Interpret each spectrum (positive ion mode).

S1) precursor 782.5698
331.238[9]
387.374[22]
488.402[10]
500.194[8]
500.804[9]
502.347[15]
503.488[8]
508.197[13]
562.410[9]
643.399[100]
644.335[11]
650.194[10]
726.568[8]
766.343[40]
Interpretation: Best ion formula, uncertain: C44H81NO8P+. Much of the strong signal is not assigned to this ion. RT 96.8 min. Energy setting: 35.

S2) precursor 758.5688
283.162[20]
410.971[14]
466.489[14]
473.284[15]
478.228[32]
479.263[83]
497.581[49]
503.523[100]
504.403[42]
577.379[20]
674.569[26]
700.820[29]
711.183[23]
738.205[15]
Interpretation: Best ion formula, uncertain: C42H81NO8P+. RT 96.6 min. Energy setting: 35.

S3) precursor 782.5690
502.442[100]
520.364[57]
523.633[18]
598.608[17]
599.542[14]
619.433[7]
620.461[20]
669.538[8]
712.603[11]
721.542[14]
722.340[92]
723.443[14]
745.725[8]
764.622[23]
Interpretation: Best ion formula, uncertain: C44H81NO8P+. RT 96.6 min. Energy setting: 35.

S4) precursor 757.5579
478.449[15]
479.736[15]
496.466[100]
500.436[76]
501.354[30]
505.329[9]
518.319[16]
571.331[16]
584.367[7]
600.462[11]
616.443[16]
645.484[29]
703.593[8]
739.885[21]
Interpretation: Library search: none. Formula: undetermined. RT 96.9 min. Energy setting: 35.

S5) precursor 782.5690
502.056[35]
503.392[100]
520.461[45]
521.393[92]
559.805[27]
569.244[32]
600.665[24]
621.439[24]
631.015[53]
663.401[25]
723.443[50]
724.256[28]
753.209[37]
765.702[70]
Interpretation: Best ion formula, uncertain: C44H81NO8P+. Much of the strong signal is not assigned to this ion. RT 96.6 min. Energy setting: 35.

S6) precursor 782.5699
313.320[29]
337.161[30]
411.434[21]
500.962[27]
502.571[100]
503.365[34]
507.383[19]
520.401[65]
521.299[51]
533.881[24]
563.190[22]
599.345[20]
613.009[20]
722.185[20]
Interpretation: Best ion formula, uncertain: C44H81NO8P+. RT 97.1 min. Energy setting: 35.

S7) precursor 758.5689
253.145[6]
359.307[8]
459.650[6]
478.504[86]
479.486[9]
496.368[100] [C29H53O4P+•]
501.112[6]
502.295[54] [C25H45NO7P+]
519.660[15]
575.456[15] [C35H61NO5+•]
616.651[13]
617.765[7]
669.409[8]
739.317[9]
Interpretation: Probably PC 34:2, C42H80NO8P, as [M+H]+. Estimated probability 0.90. RT 96.9 min. Energy setting: 35.

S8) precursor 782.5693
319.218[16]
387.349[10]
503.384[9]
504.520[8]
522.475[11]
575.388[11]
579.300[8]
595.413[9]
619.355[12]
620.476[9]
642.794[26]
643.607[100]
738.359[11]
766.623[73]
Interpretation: Best ion formula, uncertain: C44H81NO8P+. Much of the strong signal is not assigned to this ion. RT 97.2 min. Energy setting: 35.

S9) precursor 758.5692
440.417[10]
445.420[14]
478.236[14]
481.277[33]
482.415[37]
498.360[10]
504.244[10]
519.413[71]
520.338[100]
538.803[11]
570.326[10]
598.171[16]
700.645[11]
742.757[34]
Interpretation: Best ion formula, uncertain: C42H81NO8P+. This scan alone may not settle the call. RT 97.0 min. Energy setting: 35.

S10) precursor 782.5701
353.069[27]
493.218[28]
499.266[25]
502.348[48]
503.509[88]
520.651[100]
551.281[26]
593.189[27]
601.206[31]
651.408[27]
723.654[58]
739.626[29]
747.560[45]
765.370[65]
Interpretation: Best ion formula, uncertain: C44H81NO8P+. Much of the strong signal is not assigned to this ion. RT 97.1 min. Energy setting: 35.

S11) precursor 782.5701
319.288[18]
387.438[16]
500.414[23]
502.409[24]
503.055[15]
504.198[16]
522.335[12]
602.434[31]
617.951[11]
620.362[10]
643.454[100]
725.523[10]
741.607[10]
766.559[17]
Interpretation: Best ion formula, uncertain: C44H81NO8P+. RT 97.2 min. Energy setting: 35.

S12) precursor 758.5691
308.150[6] [C16H22NO5+]
448.514[5]
478.310[15]
496.376[56] [C25H55NO6P+]
502.431[100]
511.625[5]
520.234[19]
556.710[5]
603.438[12] [C33H64O7P+]
607.618[7]
622.748[5]
653.194[4]
728.476[6]
740.054[13]
Interpretation: Probably PC 34:2, C42H80NO8P, as [M+H]+. Estimated probability 0.89. RT 96.4 min. Energy setting: 35.

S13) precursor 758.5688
448.974[16]
464.346[8]
468.531[11]
478.670[45]
481.504[20]
493.368[8]
496.391[100] [C29H55NO3P+]
500.455[16]
502.267[70] [C25H43O8P+•]
519.567[28]
520.498[17]
573.569[9]
646.683[9]
708.819[9]
Interpretation: Probably PC 34:2, C42H80NO8P, as [M+H]+. This scan alone may not settle the call. Estimated probability 0.72. RT 96.9 min. Energy setting: 35.

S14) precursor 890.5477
312.725[6]
531.404[100] [C33H55O5+]
567.150[8]
648.656[8]
657.448[7]
675.404[13]
704.495[12] [C37H70NO11+]
709.187[10]
713.414[14] [C37H61O13+]
754.194[6]
792.495[8]
798.978[19]
854.721[13]
872.449[15]
Interpretation: Best ion formula, uncertain: C45H80NO16+. Estimated probability 0.66. RT 96.5 min. Energy setting: 35.
Candidates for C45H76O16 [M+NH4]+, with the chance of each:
0.30 semduramicin, COC1CCC(OC2CC(C3OC(C)(O)C(C)CC3C)OC2C2(C)CCC(C3(C)CCC4(CC(O)C(C)C(C(C)C5OC(O)(CC(=O)O)C(C)C(O)C5OC)O4)O3)O2)OC1C
0.70 something else

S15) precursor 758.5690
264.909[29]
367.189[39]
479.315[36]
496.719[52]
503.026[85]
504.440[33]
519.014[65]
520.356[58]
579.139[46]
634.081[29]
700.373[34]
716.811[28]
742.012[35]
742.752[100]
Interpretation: Best ion formula, uncertain: C42H81NO8P+. Much of the strong signal is not assigned to this ion. RT 96.6 min. Energy setting: 35.

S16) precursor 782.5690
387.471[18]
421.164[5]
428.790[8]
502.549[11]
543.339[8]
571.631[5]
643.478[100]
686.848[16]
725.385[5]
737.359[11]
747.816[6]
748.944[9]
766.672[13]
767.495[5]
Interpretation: Best ion formula, uncertain: C44H81NO8P+. RT 96.8 min. Energy setting: 35.

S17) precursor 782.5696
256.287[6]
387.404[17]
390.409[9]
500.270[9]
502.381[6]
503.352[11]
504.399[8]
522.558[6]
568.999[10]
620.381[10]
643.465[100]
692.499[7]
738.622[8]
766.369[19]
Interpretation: Best ion formula, uncertain: C44H81NO8P+. RT 97.2 min. Energy setting: 35.

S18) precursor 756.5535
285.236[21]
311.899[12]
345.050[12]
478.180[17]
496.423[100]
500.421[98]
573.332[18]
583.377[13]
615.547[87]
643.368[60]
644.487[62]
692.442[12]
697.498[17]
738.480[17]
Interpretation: Best ion formula, uncertain: C42H79NO8P+. RT 96.6 min. Energy setting: 35.

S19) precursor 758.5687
356.373[4]
479.283[8]
481.127[11]
482.317[18] [C27H47O5P+•]
497.572[7]
500.420[5]
519.346[28] [C27H52O7P+]
520.465[100]
575.193[4]
598.497[17] [C35H69NO4P+]
617.030[6]
673.481[5] [C37H70O8P+ (loss of C5H11N)]
742.585[13]
743.256[15]
Interpretation: Best ion formula, uncertain: C42H81NO8P+. Estimated probability 0.66. RT 97.0 min. Energy setting: 35.

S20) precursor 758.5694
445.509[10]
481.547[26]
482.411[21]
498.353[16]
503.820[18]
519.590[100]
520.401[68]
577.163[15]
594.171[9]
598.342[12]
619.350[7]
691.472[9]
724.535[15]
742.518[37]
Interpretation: Best ion formula, uncertain: C42H81NO8P+. RT 97.0 min. Energy setting: 35.

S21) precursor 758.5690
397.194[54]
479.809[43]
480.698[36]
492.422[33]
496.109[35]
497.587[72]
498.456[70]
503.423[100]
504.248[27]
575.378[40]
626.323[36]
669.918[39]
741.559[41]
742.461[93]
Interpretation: Best ion formula, uncertain: C42H81NO8P+. Much of the strong signal is not assigned to this ion. RT 96.5 min. Energy setting: 35.

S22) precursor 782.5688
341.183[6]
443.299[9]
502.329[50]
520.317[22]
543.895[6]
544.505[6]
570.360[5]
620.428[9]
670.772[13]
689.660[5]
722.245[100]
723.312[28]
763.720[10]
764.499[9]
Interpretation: Best ion formula, uncertain: C44H81NO8P+. Much of the strong signal is not assigned to this ion. RT 96.7 min. Energy setting: 35.

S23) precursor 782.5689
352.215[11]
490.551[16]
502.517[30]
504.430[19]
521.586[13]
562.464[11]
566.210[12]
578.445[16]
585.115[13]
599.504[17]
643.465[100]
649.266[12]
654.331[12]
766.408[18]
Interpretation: Best ion formula, uncertain: C44H81NO8P+. This scan alone may not settle the call. RT 96.4 min. Energy setting: 35.

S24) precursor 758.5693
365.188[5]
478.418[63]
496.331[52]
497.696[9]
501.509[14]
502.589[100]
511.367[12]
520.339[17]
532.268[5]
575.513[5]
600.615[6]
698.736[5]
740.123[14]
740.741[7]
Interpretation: Best ion formula, uncertain: C42H81NO8P+. RT 96.4 min. Energy setting: 35.

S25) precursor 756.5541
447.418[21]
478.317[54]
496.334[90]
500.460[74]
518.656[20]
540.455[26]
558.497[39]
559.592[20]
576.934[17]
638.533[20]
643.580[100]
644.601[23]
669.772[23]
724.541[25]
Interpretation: Best ion formula, uncertain: C42H79NO8P+. This scan alone may not settle the call. RT 97.0 min. Energy setting: 35.

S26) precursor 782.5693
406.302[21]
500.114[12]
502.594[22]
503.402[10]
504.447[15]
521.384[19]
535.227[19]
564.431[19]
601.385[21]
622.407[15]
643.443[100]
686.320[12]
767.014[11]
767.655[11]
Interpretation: Best ion formula, uncertain: C44H81NO8P+. Much of the strong signal is not assigned to this ion. RT 96.7 min. Energy setting: 35.

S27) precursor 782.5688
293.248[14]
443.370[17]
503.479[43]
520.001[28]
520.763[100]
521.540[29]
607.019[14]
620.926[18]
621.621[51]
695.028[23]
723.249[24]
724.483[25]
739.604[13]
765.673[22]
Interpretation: Best ion formula, uncertain: C44H81NO8P+. Much of the strong signal is not assigned to this ion. RT 96.7 min. Energy setting: 35.

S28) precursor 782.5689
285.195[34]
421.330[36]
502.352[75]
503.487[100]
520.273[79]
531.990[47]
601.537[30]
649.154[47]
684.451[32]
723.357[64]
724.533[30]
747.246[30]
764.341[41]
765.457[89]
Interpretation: Best ion formula, uncertain: C44H81NO8P+. Much of the strong signal is not assigned to this ion. RT 97.1 min. Energy setting: 35.

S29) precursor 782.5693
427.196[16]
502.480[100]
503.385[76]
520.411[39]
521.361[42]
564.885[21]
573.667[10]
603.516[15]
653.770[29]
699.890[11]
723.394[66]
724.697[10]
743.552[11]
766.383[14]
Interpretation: Best ion formula, uncertain: C44H81NO8P+. RT 96.7 min. Energy setting: 35.

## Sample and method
Listed for the study as a whole: Petroselinum crispum, blank sample
Mass spectrometer: LTQ-FT (Thermo Fisher Scientific)
Sample: tissue: shoot; treatment: greenhouse grown, 34S labeled; organism: Petroselinum crispum; cultivar: Paramount
Dataset: LC-MS analysis of parsley
Repository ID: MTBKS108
